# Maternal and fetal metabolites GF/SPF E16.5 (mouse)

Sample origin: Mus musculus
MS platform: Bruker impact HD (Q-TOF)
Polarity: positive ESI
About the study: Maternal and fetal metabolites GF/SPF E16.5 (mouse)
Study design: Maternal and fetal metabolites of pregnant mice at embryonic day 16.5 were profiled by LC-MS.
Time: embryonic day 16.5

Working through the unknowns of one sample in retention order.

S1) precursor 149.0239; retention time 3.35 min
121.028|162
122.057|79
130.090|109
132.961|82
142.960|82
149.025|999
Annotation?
Tentative composition C8H5O3+. A better scan would help confirm this.

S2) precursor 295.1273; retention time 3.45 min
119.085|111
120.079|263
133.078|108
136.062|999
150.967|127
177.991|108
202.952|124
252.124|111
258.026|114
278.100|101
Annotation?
Formula: undetermined. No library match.

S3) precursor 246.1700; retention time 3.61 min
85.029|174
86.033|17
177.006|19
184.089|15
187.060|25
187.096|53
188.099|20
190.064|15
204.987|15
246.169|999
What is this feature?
Formula: undetermined. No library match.

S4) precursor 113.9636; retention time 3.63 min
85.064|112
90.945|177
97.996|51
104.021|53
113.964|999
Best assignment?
Reads as inorganic or metal-containing ion. A better scan would help confirm this.

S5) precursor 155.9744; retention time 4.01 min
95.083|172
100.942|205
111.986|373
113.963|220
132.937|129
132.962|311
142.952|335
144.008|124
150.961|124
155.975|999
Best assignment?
Reads as inorganic or metal-containing ion.

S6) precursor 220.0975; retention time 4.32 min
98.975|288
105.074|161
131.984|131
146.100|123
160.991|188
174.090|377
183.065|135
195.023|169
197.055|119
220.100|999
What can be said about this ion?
Formula: undetermined. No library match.

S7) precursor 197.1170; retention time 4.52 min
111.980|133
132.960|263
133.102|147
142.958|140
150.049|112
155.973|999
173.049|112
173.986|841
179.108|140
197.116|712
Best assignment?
Precursor loses H2O to 179.108, CH2O2 + H2O to 133.102. Formula: undetermined. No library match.

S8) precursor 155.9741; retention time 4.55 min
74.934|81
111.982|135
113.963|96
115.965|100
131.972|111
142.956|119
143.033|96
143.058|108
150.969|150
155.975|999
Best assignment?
Reads as inorganic or metal-containing ion.

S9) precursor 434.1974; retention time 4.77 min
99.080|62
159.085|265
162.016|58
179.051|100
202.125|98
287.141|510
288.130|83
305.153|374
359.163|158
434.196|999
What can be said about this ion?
Ion C18H32N3O7S+, likely [M+H]+ of C18H31N3O7S; structure open.

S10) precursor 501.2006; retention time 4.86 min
170.027|496
177.033|120 <C5H9N2O3S+>
180.092|73
226.089|999 <C9H14N4OS+•>
227.096|144 <C8H19O5S+>
280.101|220 <C14H18NO3S+>
372.157|522
373.161|205
426.169|126
501.201|935 <precursor>
What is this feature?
Ion C21H33N4O8S+, likely [M+H]+ of C21H32N4O8S; structure open. Class: Carboxylic acids and derivatives. A better scan would help confirm this.

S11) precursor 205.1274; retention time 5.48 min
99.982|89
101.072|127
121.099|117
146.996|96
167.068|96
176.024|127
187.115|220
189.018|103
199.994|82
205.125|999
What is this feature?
Formula: undetermined. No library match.

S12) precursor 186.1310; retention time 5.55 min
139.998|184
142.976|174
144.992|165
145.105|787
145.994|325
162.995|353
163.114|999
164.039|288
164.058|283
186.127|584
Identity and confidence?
Formula: undetermined. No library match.

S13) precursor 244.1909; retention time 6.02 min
81.072|32
95.088|30
97.064|30
121.105|46
163.147|44
180.172|55
208.169|66 <C13H22NO+ (2 H2O lost)>
226.180|999 <C13H24NO2+ (H2O lost)>
227.183|178
244.194|107 <precursor>
What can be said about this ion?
Ion C13H26NO3+, likely [M+H]+ of C13H25NO3; structure open. A better scan would help confirm this.
Ranked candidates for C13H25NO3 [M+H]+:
  31% N-Undecanoylglycine, CCCCCCCCCCC(=O)NCC(=O)O
  69% other

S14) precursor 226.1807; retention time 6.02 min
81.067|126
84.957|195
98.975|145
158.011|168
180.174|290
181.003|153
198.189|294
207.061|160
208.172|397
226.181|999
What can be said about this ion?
Formula: undetermined. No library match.

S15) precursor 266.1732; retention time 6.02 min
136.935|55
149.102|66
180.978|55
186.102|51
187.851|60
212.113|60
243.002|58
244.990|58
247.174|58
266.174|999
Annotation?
Tentative composition C13H25NNaO3+. Another ion of the same compound would help confirm this.
